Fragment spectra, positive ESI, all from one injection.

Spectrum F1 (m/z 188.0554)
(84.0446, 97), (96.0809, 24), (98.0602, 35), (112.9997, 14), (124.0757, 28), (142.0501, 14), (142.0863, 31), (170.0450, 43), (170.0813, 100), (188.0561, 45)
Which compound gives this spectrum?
Likely formula C7H9NO5 ([M+H]+, ion C7H10NO5+). Estimated probability 0.81. Retention time: 6.3 min.
Peak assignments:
  188.0561 C7H10NO5+ (precursor)
  170.0450 C7H8NO4+ (loss of H2O)
  142.0501 C6H8NO3+ (loss of CH2O2)
  98.0602 C5H8NO+ (loss of C2H2O4)
  84.0446 C4H6NO+

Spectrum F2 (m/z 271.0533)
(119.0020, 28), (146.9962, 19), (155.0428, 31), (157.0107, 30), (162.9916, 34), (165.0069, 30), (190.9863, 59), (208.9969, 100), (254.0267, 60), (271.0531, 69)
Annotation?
Ion formula probably C8H12N2NaO7+. A better scan would help confirm this. Some main peaks are unassigned, so the spectrum may be mixed. Retention time: 3.0 min.

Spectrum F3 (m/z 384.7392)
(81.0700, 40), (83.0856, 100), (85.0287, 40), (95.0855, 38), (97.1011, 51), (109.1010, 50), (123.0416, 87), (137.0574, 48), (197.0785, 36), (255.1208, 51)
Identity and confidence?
Fragments with one fitting formula: 109.1010 C8H13+, 97.1011 C7H13+, 95.0855 C7H11+, 85.0287 C4H5O2+, 83.0856 C6H11+, 81.0700 C6H9+. Retention time: 13.5 min.

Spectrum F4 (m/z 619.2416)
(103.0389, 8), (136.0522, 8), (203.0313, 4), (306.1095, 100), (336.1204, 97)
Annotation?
Ion formula probably C35H36N2NaO7+. Estimated probability 0.58. Retention time: 9.4 min.
Peak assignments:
  336.1204 C18H19NNaO4+
  306.1095 C17H17NNaO3+
  103.0389 C4H7O3+

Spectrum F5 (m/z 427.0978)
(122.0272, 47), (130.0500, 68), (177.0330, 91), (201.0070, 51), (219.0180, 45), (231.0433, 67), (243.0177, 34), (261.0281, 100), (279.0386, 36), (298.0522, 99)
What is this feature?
Likely metal adduct ion. Estimated probability 0.59. Retention time: 1.5 min.

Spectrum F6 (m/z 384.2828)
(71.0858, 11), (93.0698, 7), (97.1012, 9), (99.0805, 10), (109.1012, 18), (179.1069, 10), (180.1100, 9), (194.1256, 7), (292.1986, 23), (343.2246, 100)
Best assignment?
Composition C22H39O5+; not identified further. The selected precursor is its M+1 isotope peak. Retention time: 13.4 min.

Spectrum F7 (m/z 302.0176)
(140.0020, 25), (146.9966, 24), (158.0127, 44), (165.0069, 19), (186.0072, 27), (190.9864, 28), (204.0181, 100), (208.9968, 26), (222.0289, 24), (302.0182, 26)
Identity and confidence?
Likely metal adduct ion. Estimated probability 0.73. Retention time: 3.1 min.

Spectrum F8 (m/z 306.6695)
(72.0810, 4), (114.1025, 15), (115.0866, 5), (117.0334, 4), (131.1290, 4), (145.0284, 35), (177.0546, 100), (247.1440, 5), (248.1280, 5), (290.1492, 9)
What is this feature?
No confident match or formula. Retention time: 7.9 min.

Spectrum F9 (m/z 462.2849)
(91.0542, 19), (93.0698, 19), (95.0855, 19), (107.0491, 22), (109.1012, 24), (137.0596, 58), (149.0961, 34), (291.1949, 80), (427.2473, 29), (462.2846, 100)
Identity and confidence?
Ion formula probably C26H40NO6+. Estimated probability 0.78. Retention time: 9.0 min.
Peak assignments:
  462.2846 C26H40NO6+ (precursor)
  427.2473 C26H35O5+ (loss of H2O + NH3)
  291.1949 C18H27O3+
  149.0961 C10H13O+
  137.0596 C8H9O2+
  109.1012 C8H13+
  107.0491 C7H7O+
  95.0855 C7H11+
  93.0698 C7H9+
  91.0542 C7H7+

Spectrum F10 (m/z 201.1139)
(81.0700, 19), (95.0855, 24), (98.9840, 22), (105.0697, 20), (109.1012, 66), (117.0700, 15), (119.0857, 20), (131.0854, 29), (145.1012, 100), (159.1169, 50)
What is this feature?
Fragments with one fitting formula: 159.1169 C12H15+, 145.1012 C11H13+, 131.0854 C10H11+, 109.1012 C8H13+, 95.0855 C7H11+, 81.0700 C6H9+. Retention time: 10.6 min.

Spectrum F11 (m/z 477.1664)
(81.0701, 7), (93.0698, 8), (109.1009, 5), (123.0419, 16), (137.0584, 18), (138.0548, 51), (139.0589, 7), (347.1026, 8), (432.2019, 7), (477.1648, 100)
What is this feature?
Fragments with one fitting formula: 109.1009 C8H13+, 93.0698 C7H9+, 81.0701 C6H9+. Retention time: 9.2 min.

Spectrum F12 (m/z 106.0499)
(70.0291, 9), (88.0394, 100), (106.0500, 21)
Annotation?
Likely SERINE, NC(CO)C(=O)O (C3H7NO3, [M+H]+). Likely class: Carboxylic acids and derivatives. Estimated probability 0.75. Retention time: 1.1 min.
Ranked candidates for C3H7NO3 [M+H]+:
  SERINE, NC(CO)C(=O)O 75%
  something else 25%
Peak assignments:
  106.0500 C3H8NO3+ (precursor)
  88.0394 C3H6NO2+ (loss of H2O)
  70.0291 C3H4NO+ (loss of 2 H2O)

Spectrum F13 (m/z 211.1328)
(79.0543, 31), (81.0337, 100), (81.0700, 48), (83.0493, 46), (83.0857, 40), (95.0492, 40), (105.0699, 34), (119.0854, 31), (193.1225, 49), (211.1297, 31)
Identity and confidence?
Neutral losses: H2O to 193.1225. Fragments with one fitting formula: 119.0854 C9H11+, 105.0699 C8H9+, 95.0492 C6H7O+, 83.0857 C6H11+, 83.0493 C5H7O+, 81.0700 C6H9+, 81.0337 C5H5O+, 79.0543 C6H7+. Retention time: 10.3 min.

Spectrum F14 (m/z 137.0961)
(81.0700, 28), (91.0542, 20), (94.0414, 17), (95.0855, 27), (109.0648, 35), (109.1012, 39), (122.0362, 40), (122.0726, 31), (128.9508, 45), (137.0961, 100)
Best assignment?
Likely formula C9H12O ([M+H]+, ion C9H13O+). Estimated probability 0.92. Retention time: 8.4 min.
Ranked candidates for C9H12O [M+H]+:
  Mesitol, Cc1cc(C)c(O)c(C)c1 22%
  2,4,4-trimethylcyclohexa-2,5-dien-1-one, CC1=CC(C)(C)C=CC1=O 20%
  2,3,6-Trimethylphenol, Cc1ccc(C)c(O)c1C 6%
  3,4,5-trimethylphenol, Cc1cc(O)cc(C)c1C 5%
  2,3,5-trimethylphenol, Cc1cc(C)c(C)c(O)c1 4%
  something else 43%
Peak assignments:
  137.0961 C9H13O+ (precursor)
  122.0726 C8H10O+•
  109.1012 C8H13+ (loss of CO)
  109.0648 C7H9O+ (loss of C2H4)
  95.0855 C7H11+ (loss of C2H2O)
  94.0414 C6H6O+•
  91.0542 C7H7+ (loss of C2H6O)
  81.0700 C6H9+ (loss of C3H4O)

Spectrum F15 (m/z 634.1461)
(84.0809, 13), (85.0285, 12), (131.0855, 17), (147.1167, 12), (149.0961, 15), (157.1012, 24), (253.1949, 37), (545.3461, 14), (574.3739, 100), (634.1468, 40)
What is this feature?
Fragments with one fitting formula: 157.1012 C12H13+, 149.0961 C10H13O+, 147.1167 C11H15+, 131.0855 C10H11+, 85.0285 C4H5O2+, 84.0809 C5H10N+. Retention time: 8.5 min.

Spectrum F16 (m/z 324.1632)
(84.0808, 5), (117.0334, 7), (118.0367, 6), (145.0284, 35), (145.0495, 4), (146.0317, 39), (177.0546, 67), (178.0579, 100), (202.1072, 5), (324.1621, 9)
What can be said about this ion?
Ion formula probably C17H26NO3S+. A better scan would help confirm this. Some main peaks are unassigned, so the spectrum may be mixed. Retention time: 7.8 min.

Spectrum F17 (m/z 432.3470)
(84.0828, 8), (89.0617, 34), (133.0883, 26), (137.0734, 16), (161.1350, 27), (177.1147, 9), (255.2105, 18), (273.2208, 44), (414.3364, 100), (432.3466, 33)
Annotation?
Likely formula C27H45NO3 ([M+H]+, ion C27H46NO3+). Likely class: Steroids and steroid derivatives. A better scan would help confirm this. Estimated probability 0.91. Retention time: 8.2 min.
Peak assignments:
  432.3466 C27H46NO3+ (precursor)
  414.3364 C27H44NO2+ (loss of H2O)
  273.2208 C19H29O+
  255.2105 C19H27+

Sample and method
Source: Solanum lycopersicum
MS platform: Q Exactive
Sample metadata: method: Scherzo column, positive ESI, Q Exactive; extract: methanol-water (1:1); material: Stem
Study: Tomato Endophyte Positive Mode
